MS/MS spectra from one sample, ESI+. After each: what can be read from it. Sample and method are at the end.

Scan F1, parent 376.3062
376.306 Th, 27 (C20H42NO5+ (precursor)) / 335.220 Th, 23 / 180.074 Th, 13 / 179.071 Th, 98 / 164.079 Th, 13 / 163.076 Th, 100 (C10H11O2+) / 121.029 Th, 40 (C7H5O2+) / 118.050 Th, 59 (C4H8NO3+) / 105.034 Th, 37 (C7H5O+) / 72.045 Th, 21 (C3H6NO+)
Annotation?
Likely formula C20H41NO5 ([M+H]+, ion C20H42NO5+). Retention time: 3.8 min.

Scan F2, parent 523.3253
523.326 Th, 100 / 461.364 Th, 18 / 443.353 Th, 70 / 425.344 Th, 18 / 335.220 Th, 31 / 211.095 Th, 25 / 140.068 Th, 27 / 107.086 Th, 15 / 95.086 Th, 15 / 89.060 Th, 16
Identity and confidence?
By mass alone: 107.086 C8H11+, 95.086 C7H11+, 89.060 C4H9O2+. Retention time: 3.8 min.

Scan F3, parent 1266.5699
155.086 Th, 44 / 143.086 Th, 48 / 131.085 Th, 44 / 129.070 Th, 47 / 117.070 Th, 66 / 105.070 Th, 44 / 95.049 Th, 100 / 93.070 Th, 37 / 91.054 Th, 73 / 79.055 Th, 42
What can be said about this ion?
By mass alone: 155.086 C12H11+, 143.086 C11H11+, 131.085 C10H11+, 129.070 C10H9+, 117.070 C9H9+, 105.070 C8H9+, 93.070 C7H9+, 91.054 C7H7+, 79.055 C6H7+. Retention time: 4.0 min.

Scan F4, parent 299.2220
282.279 Th, 44 / 282.215 Th, 21 / 281.211 Th, 100 (C17H29O3+ (loss of H2O)) / 263.201 Th, 48 (C17H27O2+ (loss of 2 H2O)) / 163.076 Th, 28 (C10H11O2+ (loss of C7H20O2)) / 151.112 Th, 23 (C10H15O+ (loss of C7H16O3)) / 105.034 Th, 31 (C7H5O+ (loss of C10H26O3)) / 95.086 Th, 25 (C7H11+) / 81.070 Th, 20 (C6H9+) / 71.086 Th, 22 (C5H11+)
Annotation?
Likely formula C17H30O4 ([M+H]+, ion C17H31O4+). Retention time: 3.8 min.

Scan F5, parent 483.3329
277.216 Th, 58 (C18H29O2+) / 189.112 Th, 77 (C9H17O4+) / 157.123 Th, 52 (C9H17O2+) / 125.096 Th, 80 (C8H13O+) / 107.086 Th, 39 (C8H11+) / 99.081 Th, 37 (C6H11O+) / 97.101 Th, 60 (C7H13+) / 81.070 Th, 44 (C6H9+) / 59.050 Th, 42 (C3H7O+) / 57.034 Th, 100 (C3H5O+)
Identity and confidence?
Ion formula probably C27H47O7+. A better scan would help confirm this. Retention time: 3.8 min.

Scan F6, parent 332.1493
150.063 Th, 10 / 149.060 Th, 100 (C9H9O2+ (loss of C9H13NO3)) / 105.034 Th, 8 (C7H5O+)
Best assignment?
[M+NH4]+ of C18H18O5; best candidate, uncertain: Diethylene glycol dibenzoate, O=C(OCCOCCOC(=O)c1ccccc1)c1ccccc1. Retention time: 4.0 min.
Candidates for C18H18O5 [M+NH4]+, with the chance of each: Diethylene glycol dibenzoate, O=C(OCCOCCOC(=O)c1ccccc1)c1ccccc1 0.69 | none of these 0.31

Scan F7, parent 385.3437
385.343 Th, 19 (C22H45N2O3+ (precursor)) / 351.254 Th, 37 / 277.216 Th, 15 / 147.114 Th, 7 / 130.086 Th, 10 (C6H12NO2+) / 121.101 Th, 7 (C9H13+) / 95.086 Th, 9 (C7H11+) / 93.070 Th, 9 (C7H9+) / 84.081 Th, 100 (C5H10N+) / 81.070 Th, 9 (C6H9+)
Annotation?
Likely formula C22H44N2O3 ([M+H]+, ion C22H45N2O3+). Retention time: 4.0 min.
Candidates for C22H44N2O3 [M+H]+, with the chance of each: 2-amino-6-(hexadecanoylamino)hexanoic acid, CCCCCCCCCCCCCCCC(=O)NCCCCC(N)C(=O)O 0.14 | none of these 0.86

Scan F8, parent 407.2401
407.241 Th, 100 (C21H36NaO6+ (precursor)) / 360.338 Th, 2 / 333.326 Th, 3 / 201.149 Th, 5 (C11H21O3+) / 197.190 Th, 12 (C13H25O+) / 125.096 Th, 2 (C8H13O+) / 109.101 Th, 4 (C8H13+) / 97.101 Th, 2 (C7H13+) / 95.086 Th, 2 (C7H11+) / 57.070 Th, 3 (C4H9+)
Best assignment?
Ion formula probably C21H36NaO6+. This ion alone may not settle the call. Retention time: 3.8 min.

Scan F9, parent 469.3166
452.308 Th, 26 / 451.306 Th, 63 / 434.298 Th, 36 / 433.295 Th, 100 / 415.285 Th, 60 / 109.065 Th, 46 (C7H9O+) / 95.086 Th, 28 (C7H11+) / 89.060 Th, 33 (C4H9O2+) / 83.086 Th, 31 (C6H11+) / 81.070 Th, 33 (C6H9+)
Annotation?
Ion formula probably C23H49O7S+. A better scan would help confirm this. Retention time: 3.9 min.
Candidates for C23H48O7S [M+H]+, with the chance of each: OCCOCCOCCOCCOCCOCCOCCCCCCCCCCCS 0.26 | CCCCCCCCCCC(S)OCCOCCOCCOCCOCCOCCO 0.03 | none of these 0.71

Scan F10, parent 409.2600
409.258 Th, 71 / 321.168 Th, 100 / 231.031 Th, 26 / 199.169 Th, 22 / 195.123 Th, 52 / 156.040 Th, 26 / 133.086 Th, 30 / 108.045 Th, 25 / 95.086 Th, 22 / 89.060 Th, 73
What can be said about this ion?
By mass alone: 95.086 C7H11+, 89.060 C4H9O2+. Retention time: 4.0 min.

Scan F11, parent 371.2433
371.241 Th, 31 (C20H35O6+ (precursor)) / 227.128 Th, 78 (C12H19O4+ (loss of C8H16O2)) / 189.112 Th, 52 (C9H17O4+ (loss of C11H18O2)) / 127.112 Th, 42 (C8H15O+) / 125.096 Th, 82 (C8H13O+) / 107.086 Th, 29 (C8H11+) / 97.101 Th, 65 (C7H13+) / 93.070 Th, 41 (C7H9+) / 83.086 Th, 27 (C6H11+) / 57.070 Th, 100 (C4H9+)
Annotation?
Ion formula probably C20H35O6+. Retention time: 3.9 min.

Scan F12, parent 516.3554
294.214 Th, 18 / 293.211 Th, 100 (C18H29O3+) / 275.200 Th, 13 (C18H27O2+) / 223.133 Th, 12 (C13H19O3+) / 163.112 Th, 7 (C11H15O+) / 151.112 Th, 28 (C10H15O+) / 125.096 Th, 9 (C8H13O+) / 99.081 Th, 6 (C6H11O+) / 95.086 Th, 6 (C7H11+) / 95.049 Th, 11 (C6H7O+)
Which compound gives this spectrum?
Ion formula probably C27H50NO8+. Retention time: 3.8 min.

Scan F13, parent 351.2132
351.215 Th, 100 (C18H32NaO5+ (precursor)) / 333.205 Th, 14 (C18H30NaO4+ (loss of H2O)) / 259.206 Th, 6 (C18H27O+ (loss of H5NaO4)) / 149.060 Th, 9 (C9H9O2+) / 147.117 Th, 5 (C11H15+) / 133.101 Th, 5 (C10H13+) / 95.086 Th, 5 (C7H11+) / 93.070 Th, 7 (C7H9+) / 81.070 Th, 5 (C6H9+) / 71.086 Th, 6 (C5H11+)
Identity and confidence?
Ion formula probably C18H32NaO5+. This ion alone may not settle the call. Retention time: 3.8 min.

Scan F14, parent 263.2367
263.237 Th, 100 (C18H31O+ (precursor)) / 245.227 Th, 70 (C18H29+ (loss of H2O)) / 147.117 Th, 21 (C11H15+ (loss of C7H16O)) / 133.101 Th, 26 (C10H13+ (loss of C8H18O)) / 123.117 Th, 24 (C9H15+ (loss of C9H16O)) / 121.101 Th, 27 (C9H13+ (loss of C9H18O)) / 109.101 Th, 46 (C8H13+ (loss of C10H18O)) / 95.086 Th, 65 (C7H11+ (loss of C11H20O)) / 81.070 Th, 61 (C6H9+ (loss of C12H22O)) / 67.055 Th, 34 (C5H7+ (loss of C13H24O))
Identity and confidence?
Ion formula C18H31O+; adduct and structure open. Retention time: 3.9 min.

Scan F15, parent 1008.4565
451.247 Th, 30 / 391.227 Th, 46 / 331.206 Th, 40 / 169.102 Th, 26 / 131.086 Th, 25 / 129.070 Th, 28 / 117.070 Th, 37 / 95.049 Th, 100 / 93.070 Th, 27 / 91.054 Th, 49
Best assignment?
By mass alone: 169.102 C13H13+, 131.086 C10H11+, 129.070 C10H9+, 117.070 C9H9+, 93.070 C7H9+, 91.054 C7H7+. Retention time: 3.8 min.

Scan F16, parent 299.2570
282.279 Th, 100 / 109.101 Th, 36 (C8H13+ (loss of C10H22O3)) / 97.101 Th, 56 (C7H13+) / 95.086 Th, 61 (C7H11+) / 83.086 Th, 58 (C6H11+) / 81.070 Th, 62 (C6H9+) / 71.086 Th, 48 (C5H11+) / 69.070 Th, 54 (C5H9+) / 67.055 Th, 27 (C5H7+) / 57.070 Th, 53 (C4H9+)
Which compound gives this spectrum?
Likely formula C18H34O3 ([M+H]+, ion C18H35O3+). Likely class: Fatty Acyls. Retention time: 3.9 min.
Candidates for C18H34O3 [M+H]+, with the chance of each: 9-Oxooctadecanoic acid, CCCCCCCCCC(=O)CCCCCCCC(=O)O 0.46 | 10-Oxooctadecanoic acid, CCCCCCCCC(=O)CCCCCCCCC(=O)O 0.05 | FA 18:1+1O, CCCCCCCCC1OC1CCCCCCCC(=O)O 0.04 | none of these 0.45

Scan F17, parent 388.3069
261.221 Th, 100 (C18H29O+ (loss of C3H13NO4)) / 243.211 Th, 48 (C18H27+ (loss of C3H15NO5)) / 149.133 Th, 36 (C11H17+) / 135.117 Th, 30 (C10H15+) / 121.101 Th, 35 (C9H13+) / 107.086 Th, 30 (C8H11+) / 95.086 Th, 50 (C7H11+) / 93.070 Th, 44 (C7H9+) / 81.070 Th, 44 (C6H9+) / 67.055 Th, 30 (C5H7+)
Annotation?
Likely formula C21H38O5 ([M+NH4]+, ion C21H42NO5+). Retention time: 3.9 min.

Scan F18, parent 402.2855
367.249 Th, 96 (C21H35O5+ (loss of H2O + NH3)) / 293.211 Th, 100 (C18H29O3+ (loss of C3H11NO3)) / 275.201 Th, 58 (C18H27O2+ (loss of C3H13NO4)) / 151.112 Th, 47 (C10H15O+) / 133.101 Th, 59 (C10H13+) / 125.096 Th, 58 (C8H13O+) / 109.101 Th, 58 (C8H13+) / 107.086 Th, 38 (C8H11+) / 95.086 Th, 42 (C7H11+) / 81.070 Th, 56 (C6H9+)
Which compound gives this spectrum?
Tentatively the lipid MG 18:3;O2 (C21H36O6, [M+NH4]+). Retention time: 3.8 min.

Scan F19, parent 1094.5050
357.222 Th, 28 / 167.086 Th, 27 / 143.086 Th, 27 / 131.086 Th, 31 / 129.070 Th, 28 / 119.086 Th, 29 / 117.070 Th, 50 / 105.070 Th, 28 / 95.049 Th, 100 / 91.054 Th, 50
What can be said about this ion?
By mass alone: 143.086 C11H11+, 131.086 C10H11+, 129.070 C10H9+, 119.086 C9H11+, 117.070 C9H9+, 105.070 C8H9+, 91.054 C7H7+. Retention time: 3.8 min.

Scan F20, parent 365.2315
365.230 Th, 100 (C21H33O5+ (precursor)) / 199.169 Th, 11 (C12H23O2+ (loss of C9H10O3)) / 179.010 Th, 8 / 151.097 Th, 12 (C6H15O4+) / 138.055 Th, 7 / 133.086 Th, 11 / 109.101 Th, 6 (C8H13+) / 95.086 Th, 7 (C7H11+) / 89.060 Th, 13 / 81.070 Th, 6 (C6H9+)
Which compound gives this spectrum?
Ion formula probably C21H33O5+. A better scan would help confirm this. Retention time: 4.0 min.

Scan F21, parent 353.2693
261.221 Th, 100 (C18H29O+ (loss of C3H8O3)) / 243.211 Th, 48 (C18H27+ (loss of C3H10O4)) / 149.133 Th, 41 (C11H17+) / 135.117 Th, 44 (C10H15+) / 121.101 Th, 50 (C9H13+) / 107.086 Th, 45 (C8H11+) / 95.086 Th, 73 (C7H11+) / 93.070 Th, 52 (C7H9+) / 81.070 Th, 77 (C6H9+) / 67.055 Th, 51 (C5H7+)
What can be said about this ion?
Tentatively the lipid MG 18:3 (C21H36O4, [M+H]+). Retention time: 3.9 min.

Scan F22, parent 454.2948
283.282 Th, 20 / 282.279 Th, 100 (C18H36NO+ (loss of C3H9O6P)) / 140.068 Th, 12 / 133.086 Th, 9 (C6H13O3+) / 89.060 Th, 10 (C4H9O2+)
Which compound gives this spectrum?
Probably LPE 16:0, C21H44NO7P, as [M+H]+. A better scan would help confirm this. Retention time: 4.0 min.

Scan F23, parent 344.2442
291.195 Th, 31 (C18H27O3+ (loss of 2 H2O + NH3)) / 194.126 Th, 14 / 193.122 Th, 100 / 163.076 Th, 28 (C10H11O2+ (loss of C8H23NO3)) / 105.034 Th, 19 (C7H5O+) / 97.101 Th, 14 (C7H13+) / 95.086 Th, 11 (C7H11+) / 83.086 Th, 10 (C6H11+) / 81.070 Th, 11 (C6H9+) / 71.086 Th, 12 (C5H11+)
Annotation?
Ion formula probably C18H34NO5+. Retention time: 3.9 min.

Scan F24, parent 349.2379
349.237 Th, 100 (C21H33O4+ (precursor)) / 151.097 Th, 53 (C6H15O4+ (loss of C15H18)) / 107.086 Th, 25 (C8H11+) / 97.101 Th, 26 (C7H13+) / 95.086 Th, 28 (C7H11+) / 89.060 Th, 68 / 83.086 Th, 31 (C6H11+) / 81.070 Th, 31 (C6H9+) / 79.055 Th, 25 (C6H7+) / 69.070 Th, 48 (C5H9+)
Best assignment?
Likely formula C21H32O4 ([M+H]+, ion C21H33O4+). Retention time: 3.8 min.

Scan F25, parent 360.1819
178.095 Th, 7 / 177.091 Th, 61 (C11H13O2+ (loss of C9H13NO3)) / 163.076 Th, 32 (C10H11O2+ (loss of C10H15NO3)) / 150.063 Th, 9 / 149.060 Th, 100 (C9H9O2+) / 105.034 Th, 18 (C7H5O+) / 95.086 Th, 5 (C7H11+) / 91.054 Th, 7 (C7H7+) / 83.086 Th, 5 (C6H11+) / 81.070 Th, 5 (C6H9+)
Best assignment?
Likely formula C20H22O5 ([M+NH4]+, ion C20H26NO5+). Retention time: 4.0 min.
Candidates for C20H22O5 [M+NH4]+, with the chance of each: Di(propylene glycol) dibenzoate, CC(COCC(C)OC(=O)c1ccccc1)OC(=O)c1ccccc1 0.05 | O=C(CCc1ccccc1)OCCOCCOC(=O)c1ccccc1 (in silico) 0.05 | none of these 0.90

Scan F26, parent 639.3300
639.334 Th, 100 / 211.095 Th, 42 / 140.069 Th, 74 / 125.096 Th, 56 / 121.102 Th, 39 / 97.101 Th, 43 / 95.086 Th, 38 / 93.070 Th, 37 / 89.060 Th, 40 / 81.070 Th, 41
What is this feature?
By mass alone: 121.102 C9H13+, 97.101 C7H13+, 95.086 C7H11+, 93.070 C7H9+, 89.060 C4H9O2+, 81.070 C6H9+. Retention time: 3.8 min.

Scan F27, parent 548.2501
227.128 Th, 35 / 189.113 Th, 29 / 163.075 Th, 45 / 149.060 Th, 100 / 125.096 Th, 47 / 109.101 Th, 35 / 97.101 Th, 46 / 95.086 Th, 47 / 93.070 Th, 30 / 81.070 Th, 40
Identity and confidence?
By mass alone: 109.101 C8H13+, 97.101 C7H13+, 95.086 C7H11+, 93.070 C7H9+, 81.070 C6H9+. Candidate ion formulas, none certain: C28H38NO10+ (score 0.26, explains 100%). Retention time: 4.0 min.

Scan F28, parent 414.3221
352.257 Th, 25 / 351.254 Th, 100 (C21H35O4+ (loss of C2H9NO)) / 277.216 Th, 43 / 179.143 Th, 36 (C12H19O+) / 151.112 Th, 13 (C10H15O+) / 135.117 Th, 14 (C10H15+) / 119.086 Th, 12 (C9H11+) / 99.081 Th, 13 (C6H11O+) / 81.070 Th, 12 (C6H9+) / 71.086 Th, 14 (C5H11+)
Best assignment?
Likely formula C23H40O5 ([M+NH4]+, ion C23H44NO5+). A better scan would help confirm this. Retention time: 4.0 min.

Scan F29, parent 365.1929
365.194 Th, 100 (C18H30NaO6+ (precursor)) / 291.195 Th, 12 / 249.110 Th, 47 (C12H18NaO4+ (loss of C6H12O2)) / 237.110 Th, 18 (C11H18NaO4+ (loss of C7H12O2)) / 211.094 Th, 23 (C9H16NaO4+ (loss of C9H14O2)) / 197.190 Th, 15 (C13H25O+ (loss of C5H5NaO5)) / 194.126 Th, 9 / 193.123 Th, 72 (C12H17O2+ (loss of C6H13NaO4)) / 177.089 Th, 9 (C9H14NaO2+ (loss of C9H16O4)) / 165.091 Th, 9 (C10H13O2+)
Identity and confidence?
Likely formula C18H30O6 ([M+Na]+, ion C18H30NaO6+). This ion alone may not settle the call. Retention time: 3.8 min.

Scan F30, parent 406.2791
372.247 Th, 24 / 371.243 Th, 100 (C20H35O6+ (loss of H2O + NH3)) / 245.138 Th, 32 (C12H21O5+ (loss of C8H19NO2)) / 227.128 Th, 75 / 201.149 Th, 62 (C11H21O3+) / 189.112 Th, 46 (C9H17O4+) / 127.112 Th, 29 (C8H15O+) / 125.096 Th, 49 (C8H13O+) / 97.101 Th, 35 (C7H13+) / 57.070 Th, 42 (C4H9+)
Annotation?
Ion formula probably C20H40NO7+. Retention time: 3.9 min.

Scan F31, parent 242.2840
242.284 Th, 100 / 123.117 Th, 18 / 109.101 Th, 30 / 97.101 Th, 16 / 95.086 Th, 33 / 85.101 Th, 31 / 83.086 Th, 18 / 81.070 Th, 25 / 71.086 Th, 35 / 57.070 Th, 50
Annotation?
Ion formula C16H36N+; adduct and structure open. Retention time: 3.8 min.

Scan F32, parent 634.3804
429.248 Th, 45 (C22H37O8+) / 415.233 Th, 25 (C21H35O8+) / 411.239 Th, 38 (C22H35O7+) / 241.144 Th, 47 (C13H21O4+) / 227.128 Th, 100 (C12H19O4+) / 203.128 Th, 26 (C10H19O4+) / 189.112 Th, 49 (C9H17O4+) / 139.112 Th, 24 (C9H15O+) / 125.096 Th, 70 (C8H13O+) / 97.101 Th, 45 (C7H13+)
What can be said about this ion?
Ion formula probably C31H56NO12+. Retention time: 3.8 min.

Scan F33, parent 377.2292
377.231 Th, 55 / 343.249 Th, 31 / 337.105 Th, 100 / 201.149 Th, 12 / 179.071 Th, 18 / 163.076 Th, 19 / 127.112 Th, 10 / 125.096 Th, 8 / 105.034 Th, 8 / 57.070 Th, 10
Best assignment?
Ion formula probably C20H34NaO5+. A better scan would help confirm this. Much of the strong signal is not assigned to this ion. Retention time: 3.8 min.

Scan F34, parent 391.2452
391.246 Th, 100 (C21H36NaO5+ (precursor)) / 167.034 Th, 2 (C8H7O4+) / 163.076 Th, 1 (C10H11O2+) / 150.027 Th, 2 / 149.024 Th, 18 (C8H5O3+) / 105.034 Th, 1 (C7H5O+) / 95.086 Th, 1 (C7H11+) / 81.070 Th, 1 (C6H9+) / 71.086 Th, 3 (C5H11+) / 57.070 Th, 2 (C4H9+)
What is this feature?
Likely formula C21H36O5 ([M+Na]+, ion C21H36NaO5+). A better scan would help confirm this. Retention time: 4.0 min.

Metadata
Species: Homo sapiens
Instrument: Q Exactive
Material: feces
Time: day 3
Extract: ethanol-water (9:1)
Method: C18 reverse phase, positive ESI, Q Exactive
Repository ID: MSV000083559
